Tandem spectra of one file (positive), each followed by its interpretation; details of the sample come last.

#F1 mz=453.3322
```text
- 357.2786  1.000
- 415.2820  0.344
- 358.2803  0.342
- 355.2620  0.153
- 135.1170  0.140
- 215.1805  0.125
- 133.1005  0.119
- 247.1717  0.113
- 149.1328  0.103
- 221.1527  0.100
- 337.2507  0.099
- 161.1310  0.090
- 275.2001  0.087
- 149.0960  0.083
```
Low-mass fragments fit 149.1328 C11H17+, 135.1170 C10H15+, 133.1005 C10H13+. Elutes at 6.1 min.

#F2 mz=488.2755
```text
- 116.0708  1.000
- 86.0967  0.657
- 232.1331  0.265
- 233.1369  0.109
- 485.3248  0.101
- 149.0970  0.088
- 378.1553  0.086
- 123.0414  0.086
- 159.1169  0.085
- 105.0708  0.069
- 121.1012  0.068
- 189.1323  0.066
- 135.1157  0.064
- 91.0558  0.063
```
Likely formula C26H37N3O6 ([M+H]+, ion C26H38N3O6+). Likely class: Carboxylic acids and derivatives. Elutes at 5.6 min.
Peak formulas, by exact mass: 86.0967 C5H12N+ | 105.0708 C8H9+ | 116.0708 C5H10NO2+ | 121.1012 C9H13+ | 159.1169 C12H15+ | 232.1331 C14H18NO2+

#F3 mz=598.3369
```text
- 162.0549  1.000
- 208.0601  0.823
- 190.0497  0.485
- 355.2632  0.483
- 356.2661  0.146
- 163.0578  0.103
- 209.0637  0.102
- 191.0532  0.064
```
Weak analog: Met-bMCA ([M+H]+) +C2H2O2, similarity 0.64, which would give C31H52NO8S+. Elutes at 5.9 min.

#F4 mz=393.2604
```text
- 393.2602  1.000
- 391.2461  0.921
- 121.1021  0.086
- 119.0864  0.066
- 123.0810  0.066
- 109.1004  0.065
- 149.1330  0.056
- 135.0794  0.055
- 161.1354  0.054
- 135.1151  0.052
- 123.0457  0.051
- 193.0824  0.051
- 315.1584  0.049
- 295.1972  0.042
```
Best ion formula, uncertain: C21H38NaO5+. Elutes at 6.3 min.

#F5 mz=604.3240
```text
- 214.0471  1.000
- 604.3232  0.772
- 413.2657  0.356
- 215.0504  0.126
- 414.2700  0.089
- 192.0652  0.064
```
Best ion formula, uncertain: C34H47NNaO7+. Elutes at 6.2 min.
Ranked candidates for C34H47NO7 [M+Na]+: CC(CCC(=O)O)C1CCC2C3C(O)CC4CC(OC(=O)CC5C(=O)Nc6ccccc65)CCC4(C)C3CC(O)C12C (in silico) 23% | not listed 77%
Peak formulas, by exact mass: 192.0652 C10H10NO3+ | 214.0471 C10H9NNaO3+ | 413.2657 C24H38NaO4+ | 604.3232 precursor

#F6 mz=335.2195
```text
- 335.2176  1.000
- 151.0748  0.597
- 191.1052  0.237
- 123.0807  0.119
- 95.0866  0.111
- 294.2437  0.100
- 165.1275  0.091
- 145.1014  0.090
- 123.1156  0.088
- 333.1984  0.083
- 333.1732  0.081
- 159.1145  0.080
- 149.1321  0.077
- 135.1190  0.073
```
Best ion formula, uncertain: C18H32NaO4+. Elutes at 5.9 min.
Peak formulas, by exact mass: 123.0807 C8H11O+ | 145.1014 C11H13+ | 149.1321 C11H17+ | 151.0748 C9H11O2+ | 165.1275 C11H17O+ | 191.1052 C10H16NaO2+ | 335.2176 precursor

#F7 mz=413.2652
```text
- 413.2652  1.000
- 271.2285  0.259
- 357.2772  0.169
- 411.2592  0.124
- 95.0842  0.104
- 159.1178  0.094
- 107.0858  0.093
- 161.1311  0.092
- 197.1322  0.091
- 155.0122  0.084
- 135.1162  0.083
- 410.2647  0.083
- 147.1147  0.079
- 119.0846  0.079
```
Likely formula C24H38O4 ([M+Na]+, ion C24H38NaO4+). Likely class: Steroids and steroid derivatives. Elutes at 5.6 min.
Ranked candidates for C24H38O4 [M+Na]+: Apocholic acid, CC(CCC(=O)O)C1CCC2=C3CCC4CC(O)CCC4(C)C3CC(O)C21C 27% | not listed 73%
Peak formulas, by exact mass: 107.0858 C8H11+ | 119.0846 C9H11+ | 135.1162 C10H15+ | 197.1322 C15H17+

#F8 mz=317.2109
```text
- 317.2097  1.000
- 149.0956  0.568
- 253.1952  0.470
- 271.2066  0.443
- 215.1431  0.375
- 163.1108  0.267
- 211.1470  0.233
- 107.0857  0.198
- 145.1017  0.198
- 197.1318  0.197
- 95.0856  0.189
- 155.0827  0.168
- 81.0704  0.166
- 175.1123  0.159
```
Likely formula C20H28O3 ([M+H]+, ion C20H29O3+). Elutes at 6.2 min.
Ranked candidates: 7-oxo-13-epi-pimara-8,15-dien-18-oic acid, C=CC1(C)CCC2=C(C1)C(=O)CC1C(C)(C(=O)O)CCCC21C as [M+H]+ 10% | C=CC1(C)CCC2=C(CCC3C(C)(C(=O)O)CCCC23C)C1=O as [M+H]+ 7% | C=CC1(C)CC2CCC3C(C)(C(=O)O)CCCC3(C)C2=CC1=O as [M+H]+ 5% | CC(C)C1(O)C=C2C(=O)CC3C(C)(C(=O)O)CCCC3(C)C2CC1 as [M+H-H2O]+ 5% | CC(C)C1=CCC2C(=CCC3C(C)(C(=O)O)CCCC23C)C1=O as [M+H]+ 4% | not listed 69%
Peak formulas, by exact mass: 81.0704 C6H9+ | 95.0856 C7H11+ | 107.0857 C8H11+ | 145.1017 C11H13+ | 149.0956 C10H13O+ | 163.1108 C11H15O+ | 175.1123 C12H15O+ | 197.1318 C15H17+ | 211.1470 C16H19+ | 215.1431 C15H19O+ | 253.1952 C19H25+ (loss of CH2O2 + H2O) | 271.2066 C19H27O+ (loss of CH2O2) | 317.2097 precursor

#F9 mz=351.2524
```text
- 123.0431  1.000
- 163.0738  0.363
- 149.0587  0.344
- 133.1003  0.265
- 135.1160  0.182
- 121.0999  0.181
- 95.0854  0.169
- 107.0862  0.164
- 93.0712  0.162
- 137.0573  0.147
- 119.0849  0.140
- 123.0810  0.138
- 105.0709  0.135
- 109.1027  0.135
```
The ion is C21H35O4+. This scan alone may not settle the call. Elutes at 6.3 min.
Peak formulas, by exact mass: 95.0854 C7H11+ | 107.0862 C8H11+ | 119.0849 C9H11+ | 123.0810 C8H11O+ | 133.1003 C10H13+ | 135.1160 C10H15+ | 149.0587 C9H9O2+

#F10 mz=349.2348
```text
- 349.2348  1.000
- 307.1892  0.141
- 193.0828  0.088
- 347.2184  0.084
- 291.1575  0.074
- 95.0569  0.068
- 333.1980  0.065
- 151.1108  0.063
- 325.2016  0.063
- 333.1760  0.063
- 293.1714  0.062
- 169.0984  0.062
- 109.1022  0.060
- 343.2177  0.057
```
Best ion formula, uncertain: C19H34NaO4+. Elutes at 6.5 min.
Ranked candidates for C19H34O4 [M+Na]+: COC(C)(C)CCCC(C)CC1OC1C(C)=CC(=O)OC(C)C 7% | COC(C)(C)C(O)CCC(C)CC=CC(C)=CC(=O)OC(C)C 4% | not listed 89%
Peak formulas, by exact mass: 151.1108 C10H15O+ | 193.0828 C9H14NaO3+ | 291.1575 C15H24NaO4+ (loss of C4H10) | 293.1714 C15H26NaO4+ (loss of C4H8) | 307.1892 C16H28NaO4+ (loss of C3H6) | 349.2348 precursor

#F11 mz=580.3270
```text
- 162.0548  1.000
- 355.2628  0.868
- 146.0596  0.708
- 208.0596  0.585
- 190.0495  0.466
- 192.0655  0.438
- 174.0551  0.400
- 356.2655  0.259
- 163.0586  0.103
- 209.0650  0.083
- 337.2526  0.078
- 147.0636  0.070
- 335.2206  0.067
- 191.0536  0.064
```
Unknown. Elutes at 5.9 min.

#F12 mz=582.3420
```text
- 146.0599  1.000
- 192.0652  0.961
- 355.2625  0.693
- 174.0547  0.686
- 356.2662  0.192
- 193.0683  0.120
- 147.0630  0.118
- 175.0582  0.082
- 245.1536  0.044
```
Best ion formula, uncertain: C34H48NO7+. This ion alone may not settle the call. Elutes at 6.2 min.
Peak formulas, by exact mass: 146.0599 C9H8NO+ | 174.0547 C10H8NO2+ | 192.0652 C10H10NO3+ | 245.1536 C16H21O2+ | 355.2625 C24H35O2+

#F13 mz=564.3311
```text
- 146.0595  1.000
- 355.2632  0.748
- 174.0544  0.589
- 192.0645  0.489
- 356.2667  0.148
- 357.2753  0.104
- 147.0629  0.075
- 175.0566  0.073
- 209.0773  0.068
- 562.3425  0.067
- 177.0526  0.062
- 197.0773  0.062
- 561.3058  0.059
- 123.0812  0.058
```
Likely formula C34H45NO6 ([M+H]+, ion C34H46NO6+). Likely class: Steroids and steroid derivatives. Elutes at 6.2 min.
Ranked candidates for C34H45NO6 [M+H]+: CC(CCC(=O)O)C1CCC2C3C(=O)CC4CC(OC(=O)CC5C(=O)Nc6ccccc65)CCC4(C)C3CCC12C (in silico) 19% | not listed 81%
Peak formulas, by exact mass: 123.0812 C8H11O+ | 146.0595 C9H8NO+ | 174.0544 C10H8NO2+ | 192.0645 C10H10NO3+ | 355.2632 C24H35O2+

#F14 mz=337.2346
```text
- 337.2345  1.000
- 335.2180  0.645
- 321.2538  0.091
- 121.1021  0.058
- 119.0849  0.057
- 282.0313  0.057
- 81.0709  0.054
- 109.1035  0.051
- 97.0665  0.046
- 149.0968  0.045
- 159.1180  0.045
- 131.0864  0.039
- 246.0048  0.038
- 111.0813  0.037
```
Best ion formula, uncertain: C18H34NaO4+. Elutes at 5.7 min.

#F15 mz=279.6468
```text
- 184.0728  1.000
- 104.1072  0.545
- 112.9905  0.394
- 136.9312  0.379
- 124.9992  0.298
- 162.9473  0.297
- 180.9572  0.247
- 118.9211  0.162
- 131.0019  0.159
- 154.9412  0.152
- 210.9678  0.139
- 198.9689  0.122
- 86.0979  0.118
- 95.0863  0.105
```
Not annotated. Elutes at 6.4 min.

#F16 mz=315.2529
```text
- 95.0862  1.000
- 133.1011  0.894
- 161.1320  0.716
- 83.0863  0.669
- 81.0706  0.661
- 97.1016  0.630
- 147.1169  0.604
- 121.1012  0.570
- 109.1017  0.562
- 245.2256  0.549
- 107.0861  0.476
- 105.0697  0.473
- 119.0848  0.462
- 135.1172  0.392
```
Likely formula C18H34O4 ([M+H]+, ion C18H35O4+). Elutes at 5.7 min.
Peak formulas, by exact mass: 81.0706 C6H9+ | 83.0863 C6H11+ | 95.0862 C7H11+ | 97.1016 C7H13+ | 105.0697 C8H9+ | 107.0861 C8H11+ | 109.1017 C8H13+ | 119.0848 C9H11+ | 121.1012 C9H13+ | 133.1011 C10H13+ | 135.1172 C10H15+ | 147.1169 C11H15+ | 161.1320 C12H17+

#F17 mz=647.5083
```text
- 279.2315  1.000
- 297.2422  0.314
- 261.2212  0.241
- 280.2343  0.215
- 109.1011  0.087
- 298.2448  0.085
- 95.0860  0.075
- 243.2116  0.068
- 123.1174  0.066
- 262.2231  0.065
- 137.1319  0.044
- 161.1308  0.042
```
Best ion formula, uncertain: C36H71O9+. Elutes at 6.1 min.
Peak formulas, by exact mass: 95.0860 C7H11+ | 109.1011 C8H13+ | 123.1174 C9H15+ | 137.1319 C10H17+ | 243.2116 C18H27+ | 261.2212 C18H29O+ | 279.2315 C18H31O2+ | 297.2422 C18H33O3+

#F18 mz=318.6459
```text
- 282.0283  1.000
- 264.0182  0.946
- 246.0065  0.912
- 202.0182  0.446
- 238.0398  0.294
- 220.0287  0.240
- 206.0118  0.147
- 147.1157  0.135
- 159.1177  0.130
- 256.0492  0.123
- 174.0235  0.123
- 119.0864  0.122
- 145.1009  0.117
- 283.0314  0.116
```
Unassigned. Elutes at 5.9 min.

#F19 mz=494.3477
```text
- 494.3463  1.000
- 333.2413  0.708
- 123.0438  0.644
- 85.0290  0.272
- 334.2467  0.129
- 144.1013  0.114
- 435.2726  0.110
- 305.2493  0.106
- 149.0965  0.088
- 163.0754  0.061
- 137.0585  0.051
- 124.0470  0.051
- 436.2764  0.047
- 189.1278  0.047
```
Best ion formula, uncertain: C28H48NO6+. This scan alone may not settle the call. Elutes at 5.6 min.
Peak formulas, by exact mass: 85.0290 C4H5O2+ | 144.1013 C7H14NO2+ | 149.0965 C10H13O+ | 163.0754 C10H11O2+ | 189.1278 C13H17O+ | 333.2413 C21H33O3+ | 435.2726 C25H39O6+ (loss of C3H9N) | 494.3463 precursor

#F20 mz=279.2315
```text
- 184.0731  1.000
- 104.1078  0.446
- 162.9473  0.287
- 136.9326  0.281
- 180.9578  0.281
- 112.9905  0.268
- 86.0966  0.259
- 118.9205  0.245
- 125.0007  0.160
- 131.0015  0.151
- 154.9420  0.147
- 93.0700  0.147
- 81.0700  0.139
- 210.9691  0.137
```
Low-mass fragments fit 93.0700 C7H9+, 86.0966 C5H12N+, 81.0700 C6H9+. Elutes at 6.4 min.

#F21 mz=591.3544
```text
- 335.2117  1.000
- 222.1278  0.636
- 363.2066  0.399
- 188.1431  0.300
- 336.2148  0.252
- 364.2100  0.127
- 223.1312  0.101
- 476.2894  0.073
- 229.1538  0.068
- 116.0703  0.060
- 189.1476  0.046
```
Best ion formula, uncertain: C34H47N4O5+. Elutes at 6.3 min.
Peak formulas, by exact mass: 116.0703 C5H10NO2+ | 188.1431 C13H18N+ | 222.1278 C16H16N+ | 229.1538 C11H21N2O3+ | 335.2117 C22H27N2O+ | 363.2066 C23H27N2O2+ | 476.2894 C29H38N3O3+

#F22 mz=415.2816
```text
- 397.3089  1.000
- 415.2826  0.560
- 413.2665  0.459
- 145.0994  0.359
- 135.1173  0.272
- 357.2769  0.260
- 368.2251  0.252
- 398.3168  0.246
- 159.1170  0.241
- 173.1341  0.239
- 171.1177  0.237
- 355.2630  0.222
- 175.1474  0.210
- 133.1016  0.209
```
The ion is C24H40NaO4+. Elutes at 6.1 min.
Peak formulas, by exact mass: 133.1016 C10H13+ | 135.1173 C10H15+ | 159.1170 C12H15+ | 171.1177 C13H15+ | 175.1474 C13H19+ | 355.2630 C24H35O2+ (loss of H5NaO2) | 415.2826 precursor

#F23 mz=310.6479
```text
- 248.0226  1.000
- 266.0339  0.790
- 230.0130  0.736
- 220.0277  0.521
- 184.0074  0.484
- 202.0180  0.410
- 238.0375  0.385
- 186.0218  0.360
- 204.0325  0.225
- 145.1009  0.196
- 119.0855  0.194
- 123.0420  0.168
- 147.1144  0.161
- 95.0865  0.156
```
Unknown. Elutes at 6.2 min.

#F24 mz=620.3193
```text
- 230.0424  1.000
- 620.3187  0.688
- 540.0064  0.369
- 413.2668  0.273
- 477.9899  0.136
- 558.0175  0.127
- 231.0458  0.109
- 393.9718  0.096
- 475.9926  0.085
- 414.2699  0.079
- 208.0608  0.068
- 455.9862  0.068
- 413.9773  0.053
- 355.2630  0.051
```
Best ion formula, uncertain: C34H47NNaO8+. This ion alone may not settle the call. Elutes at 5.9 min.
Peak formulas, by exact mass: 208.0608 C10H10NO4+ | 230.0424 C10H9NNaO4+ | 355.2630 C24H35O2+ | 620.3187 precursor

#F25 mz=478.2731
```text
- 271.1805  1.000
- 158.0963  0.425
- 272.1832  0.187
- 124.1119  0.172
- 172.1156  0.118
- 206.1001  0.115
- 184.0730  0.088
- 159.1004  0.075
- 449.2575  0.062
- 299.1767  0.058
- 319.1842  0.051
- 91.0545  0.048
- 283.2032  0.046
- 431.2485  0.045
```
Formula candidates: C25H40N3O4S+ (score 0.16, explains 88%). Low-mass fragments fit 158.0963 C11H12N+, 124.1119 C8H14N+. Elutes at 6.0 min.

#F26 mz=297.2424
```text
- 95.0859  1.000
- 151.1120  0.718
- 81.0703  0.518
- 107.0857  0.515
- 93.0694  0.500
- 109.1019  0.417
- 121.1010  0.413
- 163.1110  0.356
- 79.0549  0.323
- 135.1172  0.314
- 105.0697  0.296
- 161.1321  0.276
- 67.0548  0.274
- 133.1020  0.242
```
Probably FA 18:2;O, C18H32O3, as [M+H]+. Elutes at 5.7 min.
Peak formulas, by exact mass: 67.0548 C5H7+ | 79.0549 C6H7+ | 81.0703 C6H9+ | 93.0694 C7H9+ | 95.0859 C7H11+ | 105.0697 C8H9+ | 107.0857 C8H11+ | 109.1019 C8H13+ | 121.1010 C9H13+ | 133.1020 C10H13+ | 135.1172 C10H15+ | 151.1120 C10H15O+ | 161.1321 C12H17+ | 163.1110 C11H15O+

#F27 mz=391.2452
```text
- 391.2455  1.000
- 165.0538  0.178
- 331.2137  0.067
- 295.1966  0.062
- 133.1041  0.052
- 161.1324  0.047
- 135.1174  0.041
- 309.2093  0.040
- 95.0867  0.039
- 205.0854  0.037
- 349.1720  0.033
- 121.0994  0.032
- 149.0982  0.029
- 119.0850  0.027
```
Best ion formula, uncertain: C21H36NaO5+. Elutes at 6.4 min.

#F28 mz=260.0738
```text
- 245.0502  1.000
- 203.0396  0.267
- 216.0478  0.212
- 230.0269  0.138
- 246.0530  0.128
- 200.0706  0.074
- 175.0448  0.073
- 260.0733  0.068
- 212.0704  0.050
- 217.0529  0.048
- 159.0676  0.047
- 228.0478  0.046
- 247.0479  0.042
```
Likely formula C14H13NO2S ([M+H]+, ion C14H14NO2S+). Elutes at 6.0 min.
Peak formulas, by exact mass: 200.0706 C12H10NO2+ (loss of C2H4S) | 203.0396 C11H9NOS+• | 212.0704 C13H10NO2+ (loss of CH4S) | 216.0478 C12H10NOS+ (loss of C2H4O) | 228.0478 C13H10NOS+ (loss of CH4O) | 230.0269 C12H8NO2S+ (loss of C2H6) | 245.0502 C13H11NO2S+• | 260.0733 precursor

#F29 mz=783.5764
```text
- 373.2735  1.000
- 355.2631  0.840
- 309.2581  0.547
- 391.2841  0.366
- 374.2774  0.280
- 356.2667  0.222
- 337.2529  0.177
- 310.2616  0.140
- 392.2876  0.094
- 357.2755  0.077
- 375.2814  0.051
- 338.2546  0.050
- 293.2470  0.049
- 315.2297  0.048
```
Best ion formula, uncertain: C48H79O8+. The call may need more than this one scan. Elutes at 5.8 min.
Ranked candidates for C48H78O8 [M+H]+: CC(CCC(=O)O)C1CCC2C3C(O)CC4CC(OC(=O)CCC(C)C5CCC6C7C(O)CC8CC(O)CCC8(C)C7CC(O)C56C)CCC4(C)C3CCC12C 20% | CC(CCC(=O)OC1CCC2(C)C(C1)CC(O)C1C2CC(O)C2(C)C(C(C)CCC(=O)O)CCC12)C1CCC2C3CCC4CC(O)CCC4(C)C3CC(O)C12C 5% | CC(CCC(=O)OC1CCC2(C)C(C1)CC(O)C1C2CC(O)C2(C)C(C(C)CCC(=O)O)CCC12)C1CCC2C3C(O)CC4CC(O)CCC4(C)C3CCC12C 4% | not listed 71%
Peak formulas, by exact mass: 293.2470 C19H33O2+ | 309.2581 C23H33+ | 337.2529 C24H33O+ | 355.2631 C24H35O2+ | 373.2735 C24H37O3+ | 391.2841 C24H39O4+

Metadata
Species: Mus musculus
Mass spectrometer: maXis
Preparation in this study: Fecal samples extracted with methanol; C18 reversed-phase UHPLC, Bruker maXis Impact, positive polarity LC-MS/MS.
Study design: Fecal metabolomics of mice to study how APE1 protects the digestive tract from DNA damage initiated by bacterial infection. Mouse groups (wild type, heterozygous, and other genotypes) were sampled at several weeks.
Sample: material: feces; method: C18 RP-UHPLC, positive mode, maXis Impact; extract: methanol
Data set: SEED Mouse Fecal
Repository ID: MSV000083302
